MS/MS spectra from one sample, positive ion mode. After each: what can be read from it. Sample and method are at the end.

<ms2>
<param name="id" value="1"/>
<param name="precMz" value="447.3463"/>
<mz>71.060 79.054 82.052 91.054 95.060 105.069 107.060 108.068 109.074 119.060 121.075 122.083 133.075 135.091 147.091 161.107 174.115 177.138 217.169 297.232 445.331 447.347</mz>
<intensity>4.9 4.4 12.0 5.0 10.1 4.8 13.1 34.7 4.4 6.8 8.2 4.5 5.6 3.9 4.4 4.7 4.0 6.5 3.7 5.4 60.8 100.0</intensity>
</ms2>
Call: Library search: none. No formula scored well. Fragments with one fitting formula: 95.060 C5H7N2+, 91.054 C7H7+, 71.060 C3H7N2+. RT = 410 s

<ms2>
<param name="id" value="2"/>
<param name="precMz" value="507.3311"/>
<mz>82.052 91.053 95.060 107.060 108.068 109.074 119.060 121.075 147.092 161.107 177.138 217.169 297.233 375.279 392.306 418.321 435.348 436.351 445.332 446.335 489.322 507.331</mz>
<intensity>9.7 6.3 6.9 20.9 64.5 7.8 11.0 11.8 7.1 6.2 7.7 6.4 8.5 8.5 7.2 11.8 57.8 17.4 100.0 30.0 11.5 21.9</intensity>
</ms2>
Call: Best ion formula, uncertain: C30H43N4O3+. Confidence 0.59. RT = 412 s.
Fragment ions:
507.331 C30H43N4O3+ (precursor)
489.322 C30H41N4O2+ (loss of H2O)
445.332 C29H41N4+ (loss of CH2O3)
435.348 C28H43N4+ (loss of C2O3)
418.321 C28H40N3+ (loss of C2H3NO3)
392.306 C26H38N3+
375.279 C26H35N2+
297.233 C20H29N2+
217.169 C14H21N2+
177.138 C11H17N2+
119.060 C7H7N2+
107.060 C6H7N2+
95.060 C5H7N2+
91.053 C7H7+

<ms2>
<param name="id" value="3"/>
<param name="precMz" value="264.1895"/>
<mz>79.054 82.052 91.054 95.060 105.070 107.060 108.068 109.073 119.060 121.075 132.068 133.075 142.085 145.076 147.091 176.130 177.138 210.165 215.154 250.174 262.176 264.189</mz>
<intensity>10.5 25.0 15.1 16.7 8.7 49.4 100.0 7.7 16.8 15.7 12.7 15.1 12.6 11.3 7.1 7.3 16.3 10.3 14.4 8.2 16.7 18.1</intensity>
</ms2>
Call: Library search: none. No formula scored well. RT = 412 s

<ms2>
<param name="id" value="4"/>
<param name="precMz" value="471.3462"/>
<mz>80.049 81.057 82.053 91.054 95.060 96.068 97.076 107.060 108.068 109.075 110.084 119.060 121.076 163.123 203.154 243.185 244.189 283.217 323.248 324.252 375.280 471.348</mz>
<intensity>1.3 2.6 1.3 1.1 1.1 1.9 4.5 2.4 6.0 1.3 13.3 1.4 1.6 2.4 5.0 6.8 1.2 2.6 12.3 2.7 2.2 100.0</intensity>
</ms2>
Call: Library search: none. No formula scored well. Fragments with one fitting formula: 97.076 C5H9N2+, 95.060 C5H7N2+, 91.054 C7H7+, 80.049 C5H6N+. RT = 413 s

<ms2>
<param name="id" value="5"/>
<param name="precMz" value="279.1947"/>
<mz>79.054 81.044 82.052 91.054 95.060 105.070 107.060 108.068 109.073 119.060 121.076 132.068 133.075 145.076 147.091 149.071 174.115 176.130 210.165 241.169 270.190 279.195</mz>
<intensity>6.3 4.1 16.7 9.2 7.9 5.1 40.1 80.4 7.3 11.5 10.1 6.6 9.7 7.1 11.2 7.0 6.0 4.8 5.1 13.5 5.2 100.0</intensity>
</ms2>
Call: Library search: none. No formula scored well. Fragments with one fitting formula: 105.070 C8H9+, 91.054 C7H7+, 79.054 C6H7+. RT = 413 s

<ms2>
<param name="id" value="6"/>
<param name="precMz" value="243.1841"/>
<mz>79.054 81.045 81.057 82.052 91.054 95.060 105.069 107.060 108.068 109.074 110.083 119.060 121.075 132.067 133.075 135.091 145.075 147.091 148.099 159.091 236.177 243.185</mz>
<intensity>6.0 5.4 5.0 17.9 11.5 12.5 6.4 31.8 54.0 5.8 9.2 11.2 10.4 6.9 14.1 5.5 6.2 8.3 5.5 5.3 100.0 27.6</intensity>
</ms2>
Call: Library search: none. No formula scored well. Fragments with one fitting formula: 119.060 C7H7N2+, 105.069 C8H9+, 95.060 C5H7N2+, 91.054 C7H7+, 81.045 C4H5N2+, 79.054 C6H7+. RT = 413 s

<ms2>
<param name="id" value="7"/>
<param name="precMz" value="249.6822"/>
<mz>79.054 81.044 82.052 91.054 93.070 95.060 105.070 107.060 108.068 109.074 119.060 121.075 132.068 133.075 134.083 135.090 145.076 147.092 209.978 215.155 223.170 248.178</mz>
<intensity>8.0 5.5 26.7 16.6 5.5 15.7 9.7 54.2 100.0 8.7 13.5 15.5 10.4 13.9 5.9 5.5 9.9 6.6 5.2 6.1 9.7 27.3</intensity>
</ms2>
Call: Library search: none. No formula scored well. RT = 414 s

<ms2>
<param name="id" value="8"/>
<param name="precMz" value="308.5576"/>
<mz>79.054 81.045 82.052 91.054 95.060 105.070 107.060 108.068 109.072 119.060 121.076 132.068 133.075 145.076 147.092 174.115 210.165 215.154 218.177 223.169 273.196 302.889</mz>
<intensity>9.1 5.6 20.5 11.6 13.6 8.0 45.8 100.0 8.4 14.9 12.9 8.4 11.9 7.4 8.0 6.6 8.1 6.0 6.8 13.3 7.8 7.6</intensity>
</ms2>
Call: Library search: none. No formula scored well. Fragments with one fitting formula: 107.060 C6H7N2+, 105.070 C8H9+, 95.060 C5H7N2+, 91.054 C7H7+, 81.045 C4H5N2+, 79.054 C6H7+. RT = 415 s

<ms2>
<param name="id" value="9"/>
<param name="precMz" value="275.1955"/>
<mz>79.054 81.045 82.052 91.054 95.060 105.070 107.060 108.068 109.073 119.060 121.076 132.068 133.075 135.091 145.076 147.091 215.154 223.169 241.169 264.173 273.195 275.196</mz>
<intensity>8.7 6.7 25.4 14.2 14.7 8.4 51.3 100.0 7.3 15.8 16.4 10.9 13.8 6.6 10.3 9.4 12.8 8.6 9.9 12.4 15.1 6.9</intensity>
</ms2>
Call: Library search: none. Tentative formulas, best first: C13H27N2O4+ (75% of fragment height). RT = 415 s

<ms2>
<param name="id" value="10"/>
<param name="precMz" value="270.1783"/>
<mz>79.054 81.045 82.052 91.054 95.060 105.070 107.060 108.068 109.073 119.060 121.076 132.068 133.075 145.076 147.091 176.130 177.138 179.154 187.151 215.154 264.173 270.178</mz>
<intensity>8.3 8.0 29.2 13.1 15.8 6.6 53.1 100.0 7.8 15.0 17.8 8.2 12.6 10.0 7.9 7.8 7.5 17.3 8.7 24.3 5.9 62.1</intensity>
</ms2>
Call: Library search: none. No formula scored well. RT = 417 s

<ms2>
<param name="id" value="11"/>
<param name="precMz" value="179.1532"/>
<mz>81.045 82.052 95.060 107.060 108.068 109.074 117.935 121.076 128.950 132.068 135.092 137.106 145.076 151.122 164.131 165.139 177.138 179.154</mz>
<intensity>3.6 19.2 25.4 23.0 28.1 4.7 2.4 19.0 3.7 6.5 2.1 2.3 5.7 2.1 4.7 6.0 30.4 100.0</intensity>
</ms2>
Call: C11H19N2+; most likely C11H18N2 as [M+H]+. No structure assigned. Confidence 0.86. RT = 417 s.
Chance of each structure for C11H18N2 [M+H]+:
2-heptylpyrazine, CCCCCCCc1cnccn1: 0.05
2-[(E)-oct-1-enyl]-1H-imidazole, CCCCCCC=Cc1ncc[nH]1: 0.05
other: 0.90
Fragment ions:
179.154 C11H19N2+ (precursor)
165.139 C10H17N2+ (loss of CH2)
151.122 C9H15N2+ (loss of C2H4)
137.106 C8H13N2+ (loss of C3H6)
107.060 C6H7N2+ (loss of C5H12)
95.060 C5H7N2+ (loss of C6H12)
81.045 C4H5N2+ (loss of C7H14)

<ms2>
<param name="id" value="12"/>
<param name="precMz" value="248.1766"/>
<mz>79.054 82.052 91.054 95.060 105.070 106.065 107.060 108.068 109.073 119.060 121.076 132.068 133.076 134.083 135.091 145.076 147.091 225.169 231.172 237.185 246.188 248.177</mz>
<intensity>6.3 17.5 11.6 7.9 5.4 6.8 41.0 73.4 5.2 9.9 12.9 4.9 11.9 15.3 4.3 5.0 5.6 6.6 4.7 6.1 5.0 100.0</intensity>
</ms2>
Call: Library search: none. No formula scored well. Fragments with one fitting formula: 106.065 C7H8N+, 105.070 C8H9+, 95.060 C5H7N2+, 91.054 C7H7+, 79.054 C6H7+. Possible markers: 91.054 (benzyl or tropylium). RT = 418 s

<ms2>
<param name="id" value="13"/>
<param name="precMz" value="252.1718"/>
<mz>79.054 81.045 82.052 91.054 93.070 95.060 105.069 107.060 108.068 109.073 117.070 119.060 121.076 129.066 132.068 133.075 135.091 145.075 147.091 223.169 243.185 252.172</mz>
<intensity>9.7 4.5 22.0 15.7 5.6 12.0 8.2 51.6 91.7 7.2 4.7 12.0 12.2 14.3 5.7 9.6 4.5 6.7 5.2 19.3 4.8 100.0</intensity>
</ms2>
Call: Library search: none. No formula scored well. Fragments with one fitting formula: 119.060 C7H7N2+, 117.070 C9H9+, 107.060 C6H7N2+, 105.069 C8H9+, 95.060 C5H7N2+, 93.070 C7H9+, 91.054 C7H7+, 79.054 C6H7+. Possible markers: 91.054 (benzyl or tropylium). RT = 418 s

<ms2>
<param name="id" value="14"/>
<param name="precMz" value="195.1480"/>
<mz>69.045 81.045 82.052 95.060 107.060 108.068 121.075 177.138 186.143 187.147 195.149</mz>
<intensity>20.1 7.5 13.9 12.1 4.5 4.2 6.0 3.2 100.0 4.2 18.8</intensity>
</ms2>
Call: Best ion formula, uncertain: C11H19N2O+. Some main peaks are unassigned, so the spectrum may be mixed. RT = 418 s

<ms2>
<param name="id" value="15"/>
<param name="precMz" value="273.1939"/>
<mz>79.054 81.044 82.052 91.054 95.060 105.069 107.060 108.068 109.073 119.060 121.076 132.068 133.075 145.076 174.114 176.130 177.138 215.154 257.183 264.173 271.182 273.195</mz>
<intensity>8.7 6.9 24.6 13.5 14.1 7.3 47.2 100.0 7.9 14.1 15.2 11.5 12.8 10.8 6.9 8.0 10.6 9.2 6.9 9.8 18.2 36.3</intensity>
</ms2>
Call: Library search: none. Tentative formulas, best first: C17H25N2O+ (89% of fragment height). Fragments with one fitting formula: 119.060 C7H7N2+, 107.060 C6H7N2+, 105.069 C8H9+, 95.060 C5H7N2+, 91.054 C7H7+, 81.044 C4H5N2+. RT = 418 s

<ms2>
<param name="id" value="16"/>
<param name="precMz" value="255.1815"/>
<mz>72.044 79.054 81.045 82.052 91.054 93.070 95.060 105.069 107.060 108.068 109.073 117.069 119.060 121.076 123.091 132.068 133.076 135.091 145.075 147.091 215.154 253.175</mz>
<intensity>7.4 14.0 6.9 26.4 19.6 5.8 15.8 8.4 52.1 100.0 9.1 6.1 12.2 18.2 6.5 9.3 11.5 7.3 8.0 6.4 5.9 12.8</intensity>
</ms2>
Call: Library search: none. Tentative formulas, best first: C12H23N4O2+ (95% of fragment height). Fragments with one fitting formula: 119.060 C7H7N2+, 107.060 C6H7N2+, 105.069 C8H9+, 95.060 C5H7N2+, 93.070 C7H9+, 91.054 C7H7+, 81.045 C4H5N2+, 79.054 C6H7+, 72.044 C3H6NO+. Possible markers: 91.054 (benzyl or tropylium). RT = 418 s

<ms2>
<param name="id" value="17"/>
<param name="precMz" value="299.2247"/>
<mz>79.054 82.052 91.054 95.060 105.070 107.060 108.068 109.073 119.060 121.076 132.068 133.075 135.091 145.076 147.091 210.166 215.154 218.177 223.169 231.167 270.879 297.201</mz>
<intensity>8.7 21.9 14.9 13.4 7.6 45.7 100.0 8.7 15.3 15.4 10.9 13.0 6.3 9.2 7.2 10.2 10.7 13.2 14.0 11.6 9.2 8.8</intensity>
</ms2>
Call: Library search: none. No formula scored well. Fragments with one fitting formula: 119.060 C7H7N2+, 95.060 C5H7N2+, 91.054 C7H7+, 79.054 C6H7+. RT = 419 s

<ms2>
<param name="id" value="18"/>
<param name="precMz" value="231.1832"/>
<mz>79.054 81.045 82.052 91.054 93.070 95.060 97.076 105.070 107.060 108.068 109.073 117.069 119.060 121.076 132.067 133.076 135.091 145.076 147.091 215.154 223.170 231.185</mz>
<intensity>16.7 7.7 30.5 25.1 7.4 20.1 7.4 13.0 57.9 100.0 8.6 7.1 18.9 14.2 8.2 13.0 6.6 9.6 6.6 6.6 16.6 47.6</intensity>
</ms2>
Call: C15H23N2+; most likely C15H22N2 as [M+H]+. No structure assigned. Confidence 0.82. RT = 419 s.
Fragment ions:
231.185 C15H23N2+ (precursor)
119.060 C7H7N2+
117.069 C9H9+
107.060 C6H7N2+
105.070 C8H9+
97.076 C5H9N2+
95.060 C5H7N2+
93.070 C7H9+
91.054 C7H7+
81.045 C4H5N2+
79.054 C6H7+

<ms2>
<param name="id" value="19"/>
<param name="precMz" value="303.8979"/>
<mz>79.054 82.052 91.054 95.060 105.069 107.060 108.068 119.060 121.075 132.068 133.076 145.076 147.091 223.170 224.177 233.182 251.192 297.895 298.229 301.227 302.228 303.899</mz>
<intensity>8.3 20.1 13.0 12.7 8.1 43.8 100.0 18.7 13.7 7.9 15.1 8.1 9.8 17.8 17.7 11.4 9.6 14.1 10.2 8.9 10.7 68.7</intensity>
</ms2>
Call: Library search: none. No formula scored well. Fragments with one fitting formula: 95.060 C5H7N2+, 91.054 C7H7+, 79.054 C6H7+. RT = 420 s

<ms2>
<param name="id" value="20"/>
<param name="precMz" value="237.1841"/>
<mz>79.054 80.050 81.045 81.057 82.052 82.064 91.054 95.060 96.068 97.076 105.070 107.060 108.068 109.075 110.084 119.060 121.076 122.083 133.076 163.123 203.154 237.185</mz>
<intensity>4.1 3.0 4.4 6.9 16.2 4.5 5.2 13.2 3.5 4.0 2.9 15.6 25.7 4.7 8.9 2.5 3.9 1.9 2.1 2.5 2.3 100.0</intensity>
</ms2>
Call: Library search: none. No formula scored well. Fragments with one fitting formula: 105.070 C8H9+, 91.054 C7H7+, 79.054 C6H7+. Possible markers: 91.054 (benzyl or tropylium). RT = 421 s

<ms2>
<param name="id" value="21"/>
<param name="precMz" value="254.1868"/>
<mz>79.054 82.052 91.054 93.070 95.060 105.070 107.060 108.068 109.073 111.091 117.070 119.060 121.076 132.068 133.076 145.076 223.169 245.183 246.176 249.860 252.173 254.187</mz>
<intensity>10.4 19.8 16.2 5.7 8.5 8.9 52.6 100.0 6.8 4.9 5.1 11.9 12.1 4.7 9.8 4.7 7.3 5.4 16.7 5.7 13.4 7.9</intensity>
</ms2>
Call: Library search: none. Tentative formulas, best first: C13H24N3O2+ (76% of fragment height). Fragments with one fitting formula: 117.070 C9H9+, 107.060 C6H7N2+, 105.070 C8H9+, 95.060 C5H7N2+, 93.070 C7H9+, 91.054 C7H7+, 79.054 C6H7+. Possible markers: 91.054 (benzyl or tropylium). RT = 422 s

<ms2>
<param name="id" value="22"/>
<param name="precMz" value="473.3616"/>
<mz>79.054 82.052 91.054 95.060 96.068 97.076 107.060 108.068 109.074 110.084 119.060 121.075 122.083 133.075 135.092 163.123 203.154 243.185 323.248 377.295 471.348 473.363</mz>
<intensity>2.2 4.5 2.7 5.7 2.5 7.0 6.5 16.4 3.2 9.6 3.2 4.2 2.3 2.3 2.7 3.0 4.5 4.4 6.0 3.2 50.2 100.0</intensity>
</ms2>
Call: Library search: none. No formula scored well. Fragments with one fitting formula: 119.060 C7H7N2+, 107.060 C6H7N2+, 97.076 C5H9N2+, 95.060 C5H7N2+, 91.054 C7H7+. RT = 422 s

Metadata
Source: Spongionella (sponge)
This injection: material: frozen sponge tissue; setting: Solomon Islands; method: C18 reversed phase, positive ESI, Bruker ImpactII Qq-TOF; extract: dichloromethane-methanol (1:1)
Project: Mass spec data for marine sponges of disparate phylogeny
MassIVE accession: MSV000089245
